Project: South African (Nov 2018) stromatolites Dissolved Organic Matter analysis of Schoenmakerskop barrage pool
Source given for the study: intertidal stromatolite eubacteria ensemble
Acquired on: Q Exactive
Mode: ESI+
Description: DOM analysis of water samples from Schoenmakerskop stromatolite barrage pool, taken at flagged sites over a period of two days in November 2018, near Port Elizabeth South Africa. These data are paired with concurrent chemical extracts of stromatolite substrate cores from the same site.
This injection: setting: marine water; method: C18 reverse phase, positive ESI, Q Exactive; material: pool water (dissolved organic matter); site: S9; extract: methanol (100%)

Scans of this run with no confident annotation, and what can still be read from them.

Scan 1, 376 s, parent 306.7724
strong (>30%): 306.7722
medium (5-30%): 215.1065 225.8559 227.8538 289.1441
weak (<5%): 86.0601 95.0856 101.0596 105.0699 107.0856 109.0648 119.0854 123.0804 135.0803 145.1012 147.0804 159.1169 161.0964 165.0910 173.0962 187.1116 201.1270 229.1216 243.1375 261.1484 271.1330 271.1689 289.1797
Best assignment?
Fragments with one fitting formula: 105.0699 C8H9+, 101.0596 C5H9O2+, 95.0856 C7H11+, 86.0601 C4H8NO+.

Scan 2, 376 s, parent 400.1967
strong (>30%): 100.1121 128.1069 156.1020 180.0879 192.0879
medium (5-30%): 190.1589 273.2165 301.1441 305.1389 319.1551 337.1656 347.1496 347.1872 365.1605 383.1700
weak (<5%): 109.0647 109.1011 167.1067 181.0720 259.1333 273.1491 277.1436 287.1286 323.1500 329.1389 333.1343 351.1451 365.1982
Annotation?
Best ion formula, uncertain: C19H30NO8+. Another ion of the same compound would help confirm this.
Fragment ions: 100.1121: C6H14N+; 128.1069: C7H14NO+; 156.1020: C8H14NO2+; 190.1589: C13H20N+; 301.1441: C18H21O4+ (loss of CH9NO4); 305.1389: C17H21O5+ (loss of C2H9NO3); 337.1656: C18H25O6+ (loss of CH5NO2); 347.1496: C19H23O6+ (loss of 2 H2O + NH3); 365.1605: C19H25O7+ (loss of H2O + NH3); 383.1700: C19H27O8+ (loss of NH3)

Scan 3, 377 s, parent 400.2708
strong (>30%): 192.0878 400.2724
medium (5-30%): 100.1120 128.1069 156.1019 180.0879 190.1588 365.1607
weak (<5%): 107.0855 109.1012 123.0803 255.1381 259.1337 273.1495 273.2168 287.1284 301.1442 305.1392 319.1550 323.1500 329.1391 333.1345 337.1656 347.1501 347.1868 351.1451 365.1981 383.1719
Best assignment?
Fragments with one fitting formula: 156.1019 C8H14NO2+, 128.1069 C7H14NO+, 100.1120 C6H14N+.

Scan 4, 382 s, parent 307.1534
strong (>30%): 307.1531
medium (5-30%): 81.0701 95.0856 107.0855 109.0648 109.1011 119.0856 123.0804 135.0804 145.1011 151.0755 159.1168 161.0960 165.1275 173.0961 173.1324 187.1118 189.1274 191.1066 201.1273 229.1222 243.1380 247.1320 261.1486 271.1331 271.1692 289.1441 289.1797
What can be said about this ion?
Ion C17H23O5+, likely [M+H]+ of C17H22O5; structure open.
Fragment ions: 81.0701: C6H9+; 95.0856: C7H11+; 107.0855: C8H11+; 109.0648: C7H9O+; 109.1011: C8H13+; 119.0856: C9H11+; 123.0804: C8H11O+; 135.0804: C9H11O+; 145.1011: C11H13+; 151.0755: C9H11O2+; 159.1168: C12H15+; 161.0960: C11H13O+; 165.1275: C11H17O+; 173.0961: C12H13O+; 173.1324: C13H17+; 187.1118: C13H15O+; 189.1274: C13H17O+; 191.1066: C12H15O2+; 201.1273: C14H17O+; 229.1222: C15H17O2+ (loss of C2H6O3); 243.1380: C16H19O2+ (loss of CH2O2 + H2O); 247.1320: C15H19O3+ (loss of C2H4O2); 261.1486: C16H21O3+ (loss of CH2O2); 271.1331: C17H19O3+ (loss of 2 H2O); 289.1441: C17H21O4+ (loss of H2O); 307.1531: C17H23O5+ (precursor)

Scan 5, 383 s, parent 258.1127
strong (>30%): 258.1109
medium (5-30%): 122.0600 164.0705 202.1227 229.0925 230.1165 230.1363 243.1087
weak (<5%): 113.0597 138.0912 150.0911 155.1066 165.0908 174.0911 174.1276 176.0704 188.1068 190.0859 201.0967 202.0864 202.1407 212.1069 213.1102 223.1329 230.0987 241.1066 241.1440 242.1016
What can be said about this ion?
Best ion formula, uncertain: C15H16NO3+.

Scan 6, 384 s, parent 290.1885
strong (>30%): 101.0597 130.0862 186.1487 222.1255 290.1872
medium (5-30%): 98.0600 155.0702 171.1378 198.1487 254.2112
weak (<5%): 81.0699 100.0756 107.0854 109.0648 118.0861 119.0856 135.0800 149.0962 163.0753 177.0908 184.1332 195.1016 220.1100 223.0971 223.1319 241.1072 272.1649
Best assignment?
Candidate ion formulas, none certain: C14H29NO3P+ (85% of fragment height). Neutral losses: HCl to 254.2112, C5H8 to 222.1255. Fragments with one fitting formula: 171.1378 C10H19O2+, 130.0862 C6H12NO2+, 101.0597 C5H9O2+, 98.0600 C5H8NO+.

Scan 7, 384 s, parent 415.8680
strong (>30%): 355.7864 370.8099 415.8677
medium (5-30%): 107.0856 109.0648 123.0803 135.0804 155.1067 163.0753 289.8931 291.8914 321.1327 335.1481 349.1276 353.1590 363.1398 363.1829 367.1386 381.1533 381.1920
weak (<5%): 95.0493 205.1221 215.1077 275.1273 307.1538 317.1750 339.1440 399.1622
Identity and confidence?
Neutral losses: C2H7N to 370.8099. Fragments with one fitting formula: 155.1067 C9H15O2+, 135.0804 C9H11O+, 123.0803 C8H11O+, 109.0648 C7H9O+, 107.0856 C8H11+, 95.0493 C6H7O+.

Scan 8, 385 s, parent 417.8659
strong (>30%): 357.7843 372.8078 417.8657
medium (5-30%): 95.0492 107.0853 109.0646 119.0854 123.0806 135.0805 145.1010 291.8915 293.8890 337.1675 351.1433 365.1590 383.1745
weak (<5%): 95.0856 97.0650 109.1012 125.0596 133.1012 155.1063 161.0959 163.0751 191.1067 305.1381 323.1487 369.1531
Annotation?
Neutral losses: C2H7N to 372.8078. Fragments with one fitting formula: 155.1063 C9H15O2+, 145.1010 C11H13+, 135.0805 C9H11O+, 133.1012 C10H13+, 125.0596 C7H9O2+, 123.0806 C8H11O+, 119.0854 C9H11+, 109.1012 C8H13+, 109.0646 C7H9O+, 107.0853 C8H11+, 97.0650 C6H9O+, 95.0856 C7H11+, 95.0492 C6H7O+.
